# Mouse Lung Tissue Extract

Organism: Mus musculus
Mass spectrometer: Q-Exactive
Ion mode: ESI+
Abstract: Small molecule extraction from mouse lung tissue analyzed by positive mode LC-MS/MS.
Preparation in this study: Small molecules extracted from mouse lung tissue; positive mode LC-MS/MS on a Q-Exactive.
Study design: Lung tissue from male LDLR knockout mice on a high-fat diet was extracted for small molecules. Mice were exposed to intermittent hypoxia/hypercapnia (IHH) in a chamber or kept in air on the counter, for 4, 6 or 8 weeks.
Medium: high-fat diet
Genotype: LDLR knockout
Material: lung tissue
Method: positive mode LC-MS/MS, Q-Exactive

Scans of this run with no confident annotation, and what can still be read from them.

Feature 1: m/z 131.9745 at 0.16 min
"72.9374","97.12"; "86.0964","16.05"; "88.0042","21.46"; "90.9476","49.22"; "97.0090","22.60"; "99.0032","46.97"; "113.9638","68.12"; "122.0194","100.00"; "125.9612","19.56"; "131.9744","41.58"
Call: Reads as inorganic or metal-containing ion.

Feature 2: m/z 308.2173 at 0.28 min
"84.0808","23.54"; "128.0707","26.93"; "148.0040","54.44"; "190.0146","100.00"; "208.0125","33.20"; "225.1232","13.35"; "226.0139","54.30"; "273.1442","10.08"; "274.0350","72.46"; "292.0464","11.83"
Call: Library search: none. No confident formula. Small ions: 84.0808 C5H10N+. Possible markers: 84.0808 (lysine or pipecolate immonium).

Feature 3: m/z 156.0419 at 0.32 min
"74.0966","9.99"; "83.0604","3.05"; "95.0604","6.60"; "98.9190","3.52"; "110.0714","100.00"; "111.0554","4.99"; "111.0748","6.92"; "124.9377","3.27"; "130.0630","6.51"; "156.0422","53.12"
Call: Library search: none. No confident formula.

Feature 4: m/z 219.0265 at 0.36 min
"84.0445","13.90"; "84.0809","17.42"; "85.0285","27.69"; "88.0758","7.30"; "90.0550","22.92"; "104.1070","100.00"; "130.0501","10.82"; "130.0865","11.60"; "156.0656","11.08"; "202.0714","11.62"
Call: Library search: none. No confident formula. Small ions: 130.0501 C5H8NO3+, 90.0550 C3H8NO2+, 85.0285 C4H5O2+, 84.0445 C4H6NO+.

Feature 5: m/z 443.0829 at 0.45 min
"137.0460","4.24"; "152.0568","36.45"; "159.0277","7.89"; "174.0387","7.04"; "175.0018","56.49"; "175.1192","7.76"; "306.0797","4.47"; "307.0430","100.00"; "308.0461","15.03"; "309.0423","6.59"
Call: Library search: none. No confident formula.

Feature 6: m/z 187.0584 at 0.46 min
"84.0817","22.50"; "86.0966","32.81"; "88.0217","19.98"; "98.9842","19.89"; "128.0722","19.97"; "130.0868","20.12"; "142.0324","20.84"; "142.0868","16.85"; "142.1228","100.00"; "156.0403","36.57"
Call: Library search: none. No confident formula.

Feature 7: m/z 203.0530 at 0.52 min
"60.0812","17.35"; "85.0285","100.00" = C4H5O2+; "112.1122","5.91"; "129.1387","8.98"; "130.0501","4.46"; "145.0497","17.52" = C6H9O4+; "158.1175","10.38"; "181.9791","4.77"; "199.9902","9.33"; "203.0528","13.68" = precursor
Call: Ion formula probably C6H12NaO6+.

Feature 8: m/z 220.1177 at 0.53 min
"90.0550","85.69" = C3H8NO2+; "104.1070","100.00" = C5H14NO+; "116.0344","13.38" = C4H6NO3+; "124.0759","8.75" = C7H10NO+; "175.0867","14.69"; "184.0970","19.04" = C9H14NO3+; "197.9521","28.49"; "202.1078","26.64" = C9H16NO4+; "215.9623","17.02"; "220.1181","29.57" = precursor
Call: Tentatively pantothenic acid, CC(C)(CO)C(O)C(=O)NCCC(=O)O (C9H17NO5, [M+H]+).
Chance of each structure for C9H17NO5 [M+H]+: 0.64 pantothenic acid, CC(C)(CO)C(O)C(=O)NCCC(=O)O; 0.09 CC(C)(CO)C(O)C(=O)OCCC(N)=O; 0.05 3-[(2,4-dihydroxy-4-methylpentanoyl)amino]propanoic acid, CC(C)(O)CC(O)C(=O)NCCC(=O)O; 0.03 CC(O)C(C)(CO)C(=O)NCCC(=O)O (in silico); 0.19 none of these
